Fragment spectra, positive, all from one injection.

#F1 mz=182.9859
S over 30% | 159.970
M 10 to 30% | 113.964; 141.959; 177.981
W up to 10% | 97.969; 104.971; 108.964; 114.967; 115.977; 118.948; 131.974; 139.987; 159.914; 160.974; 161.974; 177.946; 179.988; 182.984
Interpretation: Likely inorganic or metal-containing ion. Confidence 0.80. Retention 0.7 min.

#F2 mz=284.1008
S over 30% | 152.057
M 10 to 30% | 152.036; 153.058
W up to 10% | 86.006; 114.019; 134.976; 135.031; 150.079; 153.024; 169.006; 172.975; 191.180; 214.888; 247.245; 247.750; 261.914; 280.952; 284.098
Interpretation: Ion C10H14N5O5+, likely [M+H]+ of C10H13N5O5; structure open. A better scan would help confirm this. Confidence 0.73. Retention 0.5 min.
Peak assignments: 114.019 C4H4NO3+ | 135.031 C5H3N4O+ | 152.057 C5H6N5O+ | 284.098 C10H14N5O5+ (precursor)

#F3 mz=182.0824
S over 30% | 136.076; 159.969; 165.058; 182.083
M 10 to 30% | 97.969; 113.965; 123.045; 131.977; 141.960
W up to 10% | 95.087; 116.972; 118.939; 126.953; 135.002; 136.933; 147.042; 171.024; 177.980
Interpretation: Best ion formula, uncertain: C9H12NO3+. A better scan would help confirm this. Some main peaks are unassigned, so the spectrum may be mixed. Retention 0.4 min.

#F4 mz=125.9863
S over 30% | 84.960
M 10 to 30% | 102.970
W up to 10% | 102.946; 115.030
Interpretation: Probably not a sample metabolite as such: calcium adduct ion, CaC3H4NO2+. A better scan would help confirm this. Confidence 0.84. Retention 0.8 min.

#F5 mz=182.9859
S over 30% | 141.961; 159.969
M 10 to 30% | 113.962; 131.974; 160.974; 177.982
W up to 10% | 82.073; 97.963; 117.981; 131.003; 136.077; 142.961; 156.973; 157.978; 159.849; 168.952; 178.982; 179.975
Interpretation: Likely inorganic or metal-containing ion. Confidence 0.80. Retention 0.6 min.

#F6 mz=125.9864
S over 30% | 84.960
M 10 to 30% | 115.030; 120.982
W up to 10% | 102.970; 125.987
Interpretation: Likely inorganic or metal-containing ion. Confidence 0.80. Retention 0.8 min.

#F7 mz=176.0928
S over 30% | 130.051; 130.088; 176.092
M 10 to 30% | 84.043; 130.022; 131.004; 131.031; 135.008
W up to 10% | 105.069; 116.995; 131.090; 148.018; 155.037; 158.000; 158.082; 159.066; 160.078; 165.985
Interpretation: Best ion formula, uncertain: C7H14NO4+. Retention 0.5 min.

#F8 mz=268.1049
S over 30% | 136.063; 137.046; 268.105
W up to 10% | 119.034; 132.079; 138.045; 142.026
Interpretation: Likely Adenosine, Nc1ncnc2c1ncn2C1OC(CO)C(O)C1O (C10H13N5O4, [M+H]+). Class: Purine nucleosides. Confidence 0.84. Retention 0.3 min.
Possible structures for C10H13N5O4 [M+H]+ (probability): Adenosine, Nc1ncnc2c1ncn2C1OC(CO)C(O)C1O (0.84) | none of these (0.16)
Peak assignments: 136.063 C5H6N5+ protonated adenine | 137.046 C5H5N4O+ | 268.105 C10H14N5O4+ (precursor)

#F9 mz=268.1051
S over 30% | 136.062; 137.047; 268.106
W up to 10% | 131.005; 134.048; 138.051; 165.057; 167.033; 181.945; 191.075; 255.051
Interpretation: Likely Adenosine, Nc1ncnc2c1ncn2C1OC(CO)C(O)C1O (C10H13N5O4, [M+H]+). Class: Purine nucleosides. Confidence 0.80. Retention 0.8 min.
Possible structures for C10H13N5O4 [M+H]+ (probability): Adenosine, Nc1ncnc2c1ncn2C1OC(CO)C(O)C1O (0.80) | none of these (0.20)
Peak assignments: 136.062 C5H6N5+ protonated adenine | 137.047 C5H5N4O+ | 268.106 C10H14N5O4+ (precursor)

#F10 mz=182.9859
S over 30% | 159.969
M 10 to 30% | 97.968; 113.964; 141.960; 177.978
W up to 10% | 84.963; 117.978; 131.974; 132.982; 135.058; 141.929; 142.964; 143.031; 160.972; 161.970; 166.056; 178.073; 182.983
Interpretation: Likely inorganic or metal-containing ion. Confidence 0.80. Retention 0.8 min.

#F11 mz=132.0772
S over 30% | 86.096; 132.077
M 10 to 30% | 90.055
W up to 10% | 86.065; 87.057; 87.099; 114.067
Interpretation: Ion formula C4H10N3O2+; adduct and structure open. Retention 0.3 min.

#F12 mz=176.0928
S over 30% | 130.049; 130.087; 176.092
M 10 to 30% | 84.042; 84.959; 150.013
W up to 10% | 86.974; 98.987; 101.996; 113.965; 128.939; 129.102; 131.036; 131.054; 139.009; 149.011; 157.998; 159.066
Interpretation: Ion formula C7H14NO4+; adduct and structure open. A better scan would help confirm this. Retention 0.5 min.

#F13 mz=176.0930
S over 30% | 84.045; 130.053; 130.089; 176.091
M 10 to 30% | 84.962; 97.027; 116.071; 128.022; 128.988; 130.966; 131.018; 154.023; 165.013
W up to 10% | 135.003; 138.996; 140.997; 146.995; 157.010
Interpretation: Ion formula C7H14NO4+; adduct and structure open. A better scan would help confirm this. Retention 0.4 min.

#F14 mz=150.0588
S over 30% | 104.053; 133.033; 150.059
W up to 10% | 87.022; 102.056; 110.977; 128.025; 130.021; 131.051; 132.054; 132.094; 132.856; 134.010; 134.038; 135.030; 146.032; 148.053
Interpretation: Likely Methionine, CSCCC(N)C(=O)O (C5H11NO2S, [M+H]+). Class: Carboxylic acids and derivatives. A better scan would help confirm this. Confidence 0.85. Retention 0.4 min.
Possible structures for C5H11NO2S [M+H]+ (probability): Methionine, CSCCC(N)C(=O)O (0.85) | none of these (0.15)
Peak assignments: 102.056 C4H8NO2+ loss of CH4S | 104.053 C4H10NS+ loss of CH2O2 | 133.033 C5H9O2S+ loss of NH3

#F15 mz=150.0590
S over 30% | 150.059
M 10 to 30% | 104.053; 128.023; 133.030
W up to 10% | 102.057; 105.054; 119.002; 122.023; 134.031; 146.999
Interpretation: Ion formula C5H12NO2S+; adduct and structure open. A better scan would help confirm this. Retention 0.4 min.

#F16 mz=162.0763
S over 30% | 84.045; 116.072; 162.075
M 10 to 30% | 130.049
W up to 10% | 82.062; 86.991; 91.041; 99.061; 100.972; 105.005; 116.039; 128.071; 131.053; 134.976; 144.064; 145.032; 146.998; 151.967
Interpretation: Likely Glutamic acid gamma methyl ester, COC(=O)CCC(N)C(=O)O (C6H11NO4, [M+H]+). Class: Carboxylic acids and derivatives. A better scan would help confirm this. Confidence 0.80. Retention 0.4 min.
Possible structures for C6H11NO4 [M+H]+ (probability): Glutamic acid gamma methyl ester, COC(=O)CCC(N)C(=O)O (0.80) | none of these (0.20)
Peak assignments: 84.045 C4H6NO+ loss of C2H6O3 | 116.072 C5H10NO2+ loss of CH2O2 | 162.075 C6H12NO4+ (precursor)

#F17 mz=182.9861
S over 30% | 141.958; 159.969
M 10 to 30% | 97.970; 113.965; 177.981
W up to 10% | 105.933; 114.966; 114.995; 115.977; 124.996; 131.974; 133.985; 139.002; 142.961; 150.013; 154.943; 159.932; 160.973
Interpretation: Likely inorganic or metal-containing ion. Confidence 0.80. Retention 0.7 min.

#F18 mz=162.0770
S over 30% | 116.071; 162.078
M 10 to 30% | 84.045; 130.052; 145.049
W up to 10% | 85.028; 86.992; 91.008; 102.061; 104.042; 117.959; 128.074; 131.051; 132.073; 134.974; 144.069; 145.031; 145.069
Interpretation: Likely Glutamic acid gamma methyl ester, COC(=O)CCC(N)C(=O)O (C6H11NO4, [M+H]+). Class: Carboxylic acids and derivatives. A better scan would help confirm this. Confidence 0.80. Retention 0.3 min.
Possible structures for C6H11NO4 [M+H]+ (probability): Glutamic acid gamma methyl ester, COC(=O)CCC(N)C(=O)O (0.80) | none of these (0.20)
Peak assignments: 84.045 C4H6NO+ loss of C2H6O3 | 85.028 C4H5O2+ loss of C2H7NO2 | 116.071 C5H10NO2+ loss of CH2O2 | 162.078 C6H12NO4+ (precursor)

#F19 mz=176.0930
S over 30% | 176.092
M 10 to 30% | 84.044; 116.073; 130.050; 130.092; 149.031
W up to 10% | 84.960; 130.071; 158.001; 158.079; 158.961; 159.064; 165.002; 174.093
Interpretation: Ion formula C7H14NO4+; adduct and structure open. A better scan would help confirm this. Retention 0.5 min.

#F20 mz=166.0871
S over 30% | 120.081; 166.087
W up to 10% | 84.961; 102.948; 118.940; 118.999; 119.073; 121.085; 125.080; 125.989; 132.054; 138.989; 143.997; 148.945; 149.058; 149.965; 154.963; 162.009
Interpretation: Likely Phenylalanine, NC(Cc1ccccc1)C(=O)O (C9H11NO2, [M+H]+). Class: Carboxylic acids and derivatives. A better scan would help confirm this. Confidence 0.82. Retention 0.8 min.
Possible structures for C9H11NO2 [M+H]+ (probability): Phenylalanine, NC(Cc1ccccc1)C(=O)O (0.82) | none of these (0.18)
Peak assignments: 120.081 C8H10N+ phenylalanine immonium | 166.087 C9H12NO2+ (precursor)

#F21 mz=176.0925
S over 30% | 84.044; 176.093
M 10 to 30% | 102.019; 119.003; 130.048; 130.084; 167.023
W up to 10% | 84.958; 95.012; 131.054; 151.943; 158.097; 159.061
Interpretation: Ion C7H14NO4+, likely [M+H]+ of C7H13NO4; structure open. Retention 0.4 min.

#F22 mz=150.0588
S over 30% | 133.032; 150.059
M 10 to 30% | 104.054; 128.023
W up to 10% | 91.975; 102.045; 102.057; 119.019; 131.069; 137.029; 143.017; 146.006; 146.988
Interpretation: Likely Methionine, CSCCC(N)C(=O)O (C5H11NO2S, [M+H]+). Class: Carboxylic acids and derivatives. Confidence 0.87. Retention 0.4 min.
Possible structures for C5H11NO2S [M+H]+ (probability): Methionine, CSCCC(N)C(=O)O (0.87) | none of these (0.13)
Peak assignments: 104.054 C4H10NS+ loss of CH2O2 | 133.032 C5H9O2S+ loss of NH3 | 150.059 C5H12NO2S+ (precursor)

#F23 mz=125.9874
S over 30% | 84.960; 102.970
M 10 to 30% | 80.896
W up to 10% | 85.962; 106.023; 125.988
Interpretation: Likely inorganic or metal-containing ion. Confidence 0.65. Retention 0.8 min.

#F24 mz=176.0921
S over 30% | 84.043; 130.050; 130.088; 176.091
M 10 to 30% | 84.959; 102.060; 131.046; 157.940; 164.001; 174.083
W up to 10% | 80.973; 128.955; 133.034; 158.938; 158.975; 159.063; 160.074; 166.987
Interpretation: Tentatively Poly(gamma-ethyl L-glutamate), CCOC(=O)CCC(N)C(=O)O (C7H13NO4, [M+H]+). Retention 0.5 min.

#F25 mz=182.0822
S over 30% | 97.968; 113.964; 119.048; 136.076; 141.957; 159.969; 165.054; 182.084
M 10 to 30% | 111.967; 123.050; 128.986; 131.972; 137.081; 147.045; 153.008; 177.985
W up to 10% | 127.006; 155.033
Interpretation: Losses from the precursor: H2O + NH3 to 147.045, CH2O2 to 136.076. Retention 0.4 min.

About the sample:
Organism: Mus musculus
MS platform: maXis
Treatment: saline control
Material: fetal intestine
Title: CalTech murine model autism study
Keywords: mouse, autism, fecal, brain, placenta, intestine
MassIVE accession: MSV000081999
